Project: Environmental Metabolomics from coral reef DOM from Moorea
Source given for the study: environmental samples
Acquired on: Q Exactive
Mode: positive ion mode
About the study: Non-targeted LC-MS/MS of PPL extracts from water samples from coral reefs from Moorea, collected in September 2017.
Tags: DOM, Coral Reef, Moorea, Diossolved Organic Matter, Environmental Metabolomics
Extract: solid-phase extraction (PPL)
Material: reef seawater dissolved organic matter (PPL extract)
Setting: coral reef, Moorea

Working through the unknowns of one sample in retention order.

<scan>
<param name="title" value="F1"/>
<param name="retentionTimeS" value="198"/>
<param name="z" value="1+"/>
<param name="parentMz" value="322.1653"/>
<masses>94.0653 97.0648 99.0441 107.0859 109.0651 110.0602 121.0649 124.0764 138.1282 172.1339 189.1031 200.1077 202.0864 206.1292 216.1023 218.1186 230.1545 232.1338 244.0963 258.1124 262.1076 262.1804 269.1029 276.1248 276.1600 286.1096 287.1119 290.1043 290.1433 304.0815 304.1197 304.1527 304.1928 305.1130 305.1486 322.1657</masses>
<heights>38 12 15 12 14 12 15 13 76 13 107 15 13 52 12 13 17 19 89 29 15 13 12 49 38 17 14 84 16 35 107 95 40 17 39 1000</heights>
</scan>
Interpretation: Ion C17H24NO5+, likely [M+H]+ of C17H23NO5; structure open.

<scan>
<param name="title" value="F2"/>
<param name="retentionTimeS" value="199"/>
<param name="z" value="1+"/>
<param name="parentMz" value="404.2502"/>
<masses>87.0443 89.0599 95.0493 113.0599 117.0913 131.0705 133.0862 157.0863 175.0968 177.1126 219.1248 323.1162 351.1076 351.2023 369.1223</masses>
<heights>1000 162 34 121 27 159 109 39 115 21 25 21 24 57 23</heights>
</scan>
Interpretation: Low-mass fragments fit 133.0862 C6H13O3+, 131.0705 C6H11O3+, 113.0599 C6H9O2+, 89.0599 C4H9O2+, 87.0443 C4H7O2+. Often a marker: 89.0599 (polyethylene glycol unit); isomers are possible.

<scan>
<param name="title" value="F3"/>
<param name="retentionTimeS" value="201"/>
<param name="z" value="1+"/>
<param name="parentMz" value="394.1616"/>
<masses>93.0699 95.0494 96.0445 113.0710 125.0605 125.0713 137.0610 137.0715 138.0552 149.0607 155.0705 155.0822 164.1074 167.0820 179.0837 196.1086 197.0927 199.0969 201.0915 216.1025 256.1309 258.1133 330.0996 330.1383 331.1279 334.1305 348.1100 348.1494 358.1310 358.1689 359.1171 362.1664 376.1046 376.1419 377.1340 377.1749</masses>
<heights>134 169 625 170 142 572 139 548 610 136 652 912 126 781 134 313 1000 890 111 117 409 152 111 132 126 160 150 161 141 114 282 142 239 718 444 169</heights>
<annotation>"C7H9+" "C6H7O+" "C5H6NO+" "C5H9N2O+" "C7H9O2+" "C6H9N2O+" "" "C7H9N2O+" "C7H8NO2+" "C9H9O2+" "C8H11O3+" "C7H11N2O2+" "C10H14NO+" "C8H11N2O2+" "" "C9H14N3O2+" "C9H13N2O3+" "C10H15O4+" "C13H13O2+" "C13H14NO2+" "C13H20O5+•" "C15H16NO3+" "" "" "" "" "" "" "" "" "" "" "" "" "C18H21N2O7+ (NH3 lost)" ""</annotation>
</scan>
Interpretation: Tentative composition C18H24N3O7+.

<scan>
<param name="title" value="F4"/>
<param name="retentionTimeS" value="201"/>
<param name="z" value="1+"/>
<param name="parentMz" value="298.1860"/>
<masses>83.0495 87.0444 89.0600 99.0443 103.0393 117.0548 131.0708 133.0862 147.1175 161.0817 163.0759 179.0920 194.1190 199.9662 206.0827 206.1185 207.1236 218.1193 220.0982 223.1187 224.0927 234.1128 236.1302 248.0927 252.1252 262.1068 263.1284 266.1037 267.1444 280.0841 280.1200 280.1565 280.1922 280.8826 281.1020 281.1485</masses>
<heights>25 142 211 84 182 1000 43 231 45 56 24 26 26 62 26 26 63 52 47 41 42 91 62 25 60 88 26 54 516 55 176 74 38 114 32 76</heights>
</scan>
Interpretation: Losses from the precursor: CH5N to 267.1444. Formula candidates: C12H28NO7+ (54% of fragment height). If C12H28NO7+: fragments: 267.1444 C11H23O7+, 223.1187 C9H19O6+, 207.1236 C9H19O5+, 161.0817 C7H13O4+, 147.1175 C11H15+, 133.0862 C6H13O3+, 131.0708 C6H11O3+, 117.0548 C5H9O3+, 103.0393 C4H7O3+, 99.0443 C5H7O2+, 89.0600 C4H9O2+, 87.0444 C4H7O2+.

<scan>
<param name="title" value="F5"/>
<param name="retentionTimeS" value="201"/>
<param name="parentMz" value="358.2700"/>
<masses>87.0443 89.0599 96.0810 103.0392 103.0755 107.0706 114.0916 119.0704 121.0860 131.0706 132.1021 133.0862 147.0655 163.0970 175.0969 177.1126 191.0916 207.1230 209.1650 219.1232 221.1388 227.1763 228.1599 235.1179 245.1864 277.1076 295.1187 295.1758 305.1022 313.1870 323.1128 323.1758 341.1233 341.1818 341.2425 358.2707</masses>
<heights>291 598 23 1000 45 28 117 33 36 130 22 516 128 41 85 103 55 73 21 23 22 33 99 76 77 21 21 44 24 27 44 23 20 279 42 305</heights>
<annotation>"C4H7O2+" "" "" "C4H7O3+" "C5H11O2+" "" "C6H12NO+" "" "" "C6H11O3+" "" "" "C6H11O4+" "C7H15O4+" "C8H15O4+" "" "" "" "" "" "" "" "C12H22NO3+" "" "C12H25N2O3+" "" "" "" "" "" "" "" "" "" "" "C18H36N3O4+ precursor"</annotation>
</scan>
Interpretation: Tentatively 6-[6-(6-aminohexanoylamino)hexanoylamino]hexanoic acid, NCCCCCC(=O)NCCCCCC(=O)NCCCCCC(=O)O (C18H35N3O4, [M+H]+).
Structure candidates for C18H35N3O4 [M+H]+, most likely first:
  6-[6-(6-aminohexanoylamino)hexanoylamino]hexanoic acid, NCCCCCC(=O)NCCCCCC(=O)NCCCCCC(=O)O: 51%
  not listed: 49%

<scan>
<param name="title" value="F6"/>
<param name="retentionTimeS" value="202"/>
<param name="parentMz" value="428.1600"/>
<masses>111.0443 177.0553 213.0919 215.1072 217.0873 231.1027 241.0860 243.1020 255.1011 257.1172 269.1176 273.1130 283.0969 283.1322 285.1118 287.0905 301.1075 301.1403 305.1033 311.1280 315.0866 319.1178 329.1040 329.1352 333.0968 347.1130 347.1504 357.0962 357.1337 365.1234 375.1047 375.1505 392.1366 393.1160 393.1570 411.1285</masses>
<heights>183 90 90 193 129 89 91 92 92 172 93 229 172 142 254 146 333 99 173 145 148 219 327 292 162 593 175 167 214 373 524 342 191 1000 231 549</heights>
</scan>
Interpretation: Likely metal adduct ion. A better scan would help confirm this.

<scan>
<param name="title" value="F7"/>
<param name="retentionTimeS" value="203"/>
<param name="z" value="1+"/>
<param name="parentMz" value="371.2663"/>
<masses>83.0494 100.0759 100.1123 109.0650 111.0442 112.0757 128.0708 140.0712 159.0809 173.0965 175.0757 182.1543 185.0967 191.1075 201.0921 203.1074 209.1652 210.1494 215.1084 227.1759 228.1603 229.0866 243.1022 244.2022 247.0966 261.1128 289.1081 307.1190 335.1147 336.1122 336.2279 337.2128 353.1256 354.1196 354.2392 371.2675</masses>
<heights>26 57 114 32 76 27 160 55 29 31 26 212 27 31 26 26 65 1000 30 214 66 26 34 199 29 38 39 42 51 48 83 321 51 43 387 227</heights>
<annotation>"" "C5H10NO+ (piece *CCCCC(N)=O)" "C6H14N+" "" "C6H7O2+" "" "C6H10NO2+ (piece *C(=O)CCCCC(N)=O)" "C7H10NO2+" "" "" "" "C11H20NO+" "" "" "" "" "C12H21N2O+" "C12H20NO2+" "" "C12H23N2O2+ (piece *CCCCCCNC(=O)CCCCC(N)=O)" "C12H22NO3+" "" "" "C12H26N3O2+ (piece *NCCCCCCNC(=O)CCCCC(N)=O)" "" "" "" "" "" "" "C18H30N3O3+ (H2O + NH3 lost)" "" "" "" "C18H32N3O4+ (NH3 lost)" "C18H35N4O4+ precursor"</annotation>
</scan>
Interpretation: Likely N'-[6-[(6-amino-6-oxohexanoyl)amino]hexyl]hexanediamide, NC(=O)CCCCC(=O)NCCCCCCNC(=O)CCCCC(N)=O (C18H34N4O4, [M+H]+).
Structure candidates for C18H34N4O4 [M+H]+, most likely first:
  N'-[6-[(6-amino-6-oxohexanoyl)amino]hexyl]hexanediamide, NC(=O)CCCCC(=O)NCCCCCCNC(=O)CCCCC(N)=O: 74%
  not listed: 26%

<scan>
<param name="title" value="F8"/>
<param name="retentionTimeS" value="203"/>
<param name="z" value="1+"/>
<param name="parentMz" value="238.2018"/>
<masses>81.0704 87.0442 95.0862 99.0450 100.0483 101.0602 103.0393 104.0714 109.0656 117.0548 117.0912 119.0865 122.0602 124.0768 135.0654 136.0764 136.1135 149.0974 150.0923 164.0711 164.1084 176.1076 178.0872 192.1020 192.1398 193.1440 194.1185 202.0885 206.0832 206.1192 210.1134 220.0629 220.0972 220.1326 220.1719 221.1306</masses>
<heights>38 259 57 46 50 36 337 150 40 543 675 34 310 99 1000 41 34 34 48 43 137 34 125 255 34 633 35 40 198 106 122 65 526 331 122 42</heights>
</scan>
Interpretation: Tentative composition C11H28NO4+. A better scan would help confirm this.

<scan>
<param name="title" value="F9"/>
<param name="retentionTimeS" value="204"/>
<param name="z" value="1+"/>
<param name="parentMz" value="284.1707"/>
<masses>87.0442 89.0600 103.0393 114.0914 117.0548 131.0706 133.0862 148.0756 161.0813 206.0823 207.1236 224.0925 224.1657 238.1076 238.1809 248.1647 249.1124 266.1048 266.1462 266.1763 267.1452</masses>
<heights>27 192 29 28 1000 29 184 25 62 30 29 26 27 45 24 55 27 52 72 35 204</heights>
<annotation>"" "C4H9O2+" "" "" "C5H9O3+" "" "C6H13O3+" "" "" "" "" "" "" "" "" "" "" "" "" "" "C11H23O7+ (NH3 lost)"</annotation>
</scan>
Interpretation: Tentatively COC(=O)COCCOCCOCCOCCO (C11H22O7, [M+NH4]+).
Structure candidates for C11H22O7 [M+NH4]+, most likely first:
  COC(=O)COCCOCCOCCOCCO: 67%
  not listed: 33%

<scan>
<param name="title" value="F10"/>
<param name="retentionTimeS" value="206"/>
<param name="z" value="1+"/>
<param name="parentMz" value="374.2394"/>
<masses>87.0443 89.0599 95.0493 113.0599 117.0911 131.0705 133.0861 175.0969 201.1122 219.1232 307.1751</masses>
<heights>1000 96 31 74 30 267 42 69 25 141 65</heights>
<annotation>"C4H7O2+" "C4H9O2+" "" "C6H9O2+" "" "C6H11O3+" "C6H13O3+" "C8H15O4+" "" "" "C14H27O7+ (CH9NO2 lost)"</annotation>
</scan>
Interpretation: Tentative composition C15H36NO9+.
Structure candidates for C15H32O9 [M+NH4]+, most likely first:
  COC(O)COCCOCCOCCOCCOCCOCCO: 41%
  not listed: 59%

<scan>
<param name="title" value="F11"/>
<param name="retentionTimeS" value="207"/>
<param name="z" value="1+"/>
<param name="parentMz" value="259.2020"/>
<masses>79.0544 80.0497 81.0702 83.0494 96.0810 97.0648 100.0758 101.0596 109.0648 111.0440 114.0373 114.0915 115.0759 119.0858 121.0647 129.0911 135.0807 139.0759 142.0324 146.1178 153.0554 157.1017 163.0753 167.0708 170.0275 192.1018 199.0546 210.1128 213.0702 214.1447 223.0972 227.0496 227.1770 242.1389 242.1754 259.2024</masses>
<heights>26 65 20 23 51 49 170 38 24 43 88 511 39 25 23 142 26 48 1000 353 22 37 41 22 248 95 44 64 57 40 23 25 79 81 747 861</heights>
<annotation>"" "C5H6N+" "" "" "C6H10N+" "C6H9O+" "C5H10NO+" "" "" "C6H7O2+" "" "C6H12NO+" "" "" "" "C7H13O2+" "" "C8H11O2+" "" "C7H16NO2+" "" "" "" "" "" "" "" "" "" "C11H20NO3+ (C2H7N lost)" "" "" "" "" "C13H24NO3+ (NH3 lost)" "C13H27N2O3+ precursor"</annotation>
</scan>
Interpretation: Ion C13H27N2O3+, likely [M+H]+ of C13H26N2O3; structure open.
Structure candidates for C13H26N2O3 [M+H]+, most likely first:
  methyl 6-(6-aminohexanoylamino)hexanoate, COC(=O)CCCCCNC(=O)CCCCCN (in silico): 12%
  not listed: 88%

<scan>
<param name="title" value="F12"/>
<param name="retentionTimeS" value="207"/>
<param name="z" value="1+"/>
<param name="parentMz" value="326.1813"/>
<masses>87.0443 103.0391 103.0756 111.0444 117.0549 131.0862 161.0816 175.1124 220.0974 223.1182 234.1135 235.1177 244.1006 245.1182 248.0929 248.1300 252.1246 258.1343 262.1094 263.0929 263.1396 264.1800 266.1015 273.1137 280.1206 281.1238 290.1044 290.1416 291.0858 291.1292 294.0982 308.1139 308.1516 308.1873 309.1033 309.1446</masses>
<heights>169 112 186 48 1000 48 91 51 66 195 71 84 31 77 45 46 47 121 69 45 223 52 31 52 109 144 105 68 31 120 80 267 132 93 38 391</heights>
<annotation>"C4H7O2+" "C4H7O3+" "C5H11O2+" "C6H7O2+" "C5H9O3+" "C10H11+" "C7H13O4+" "C12H15O+" "" "C9H19O6+" "" "C10H19O6+ (C3H9NO2 lost)" "" "" "" "" "" "C12H20NO5+ (CH8O3 lost)" "" "" "" "C12H26NO5+ (CH2O3 lost)" "" "" "" "C11H21O8+ (C2H7N lost)" "" "" "" "" "" "" "" "" "" ""</annotation>
</scan>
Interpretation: Ion C13H28NO8+, likely [M+NH4]+ of C13H24O8; structure open. A better scan would help confirm this.

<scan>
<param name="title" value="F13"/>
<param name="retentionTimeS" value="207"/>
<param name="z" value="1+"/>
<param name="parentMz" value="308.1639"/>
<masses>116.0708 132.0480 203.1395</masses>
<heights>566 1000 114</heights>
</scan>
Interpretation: Formula candidates: C12H26N3O4S+ (80% of fragment height). Top candidate: [M+H]+ of C12H25N3O4S. If C12H26N3O4S+: fragments: 203.1395 C9H19N2O3+, 132.0480 C5H10NOS+, 116.0708 C5H10NO2+.

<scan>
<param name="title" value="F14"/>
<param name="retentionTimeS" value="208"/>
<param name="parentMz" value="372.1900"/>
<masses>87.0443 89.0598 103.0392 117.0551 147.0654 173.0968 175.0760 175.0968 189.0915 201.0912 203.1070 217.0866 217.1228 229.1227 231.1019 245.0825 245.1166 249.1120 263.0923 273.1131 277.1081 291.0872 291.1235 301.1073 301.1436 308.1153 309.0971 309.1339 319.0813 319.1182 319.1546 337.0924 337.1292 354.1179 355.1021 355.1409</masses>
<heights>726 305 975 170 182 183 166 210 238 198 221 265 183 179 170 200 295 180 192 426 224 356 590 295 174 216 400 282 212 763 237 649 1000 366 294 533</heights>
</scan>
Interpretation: Low-mass fragments fit 147.0654 C6H11O4+, 117.0551 C5H9O3+, 103.0392 C4H7O3+, 89.0598 C4H9O2+, 87.0443 C4H7O2+. Often a marker: 89.0598 (polyethylene glycol unit); isomers are possible.

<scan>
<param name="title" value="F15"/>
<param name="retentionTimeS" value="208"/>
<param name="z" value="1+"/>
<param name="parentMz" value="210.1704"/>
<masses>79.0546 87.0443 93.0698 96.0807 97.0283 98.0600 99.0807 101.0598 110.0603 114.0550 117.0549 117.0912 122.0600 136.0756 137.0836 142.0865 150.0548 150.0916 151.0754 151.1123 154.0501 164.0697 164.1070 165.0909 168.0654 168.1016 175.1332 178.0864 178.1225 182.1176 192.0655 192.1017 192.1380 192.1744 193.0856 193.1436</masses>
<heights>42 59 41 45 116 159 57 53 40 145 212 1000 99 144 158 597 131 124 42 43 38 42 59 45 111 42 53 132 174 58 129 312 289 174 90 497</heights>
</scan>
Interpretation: Ion C9H24NO4+, likely [M+NH4]+ of C9H20O4; structure open.

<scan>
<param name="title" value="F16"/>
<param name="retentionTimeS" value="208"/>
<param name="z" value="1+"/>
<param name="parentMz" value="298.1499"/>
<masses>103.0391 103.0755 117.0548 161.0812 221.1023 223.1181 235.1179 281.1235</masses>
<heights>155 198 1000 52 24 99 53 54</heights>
<annotation>"C4H7O3+" "C5H11O2+" "C5H9O3+" "C7H13O4+" "" "C9H19O6+ (C2H5NO2 lost)" "C10H19O6+ (CH5NO2 lost)" "C11H21O8+ (NH3 lost)"</annotation>
</scan>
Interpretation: Tentatively COC(=O)COCCOCCOCCOCC(=O)O (C11H20O8, [M+NH4]+).
Structure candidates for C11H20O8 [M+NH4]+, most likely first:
  COC(=O)COCCOCCOCCOCC(=O)O: 57%
  not listed: 43%
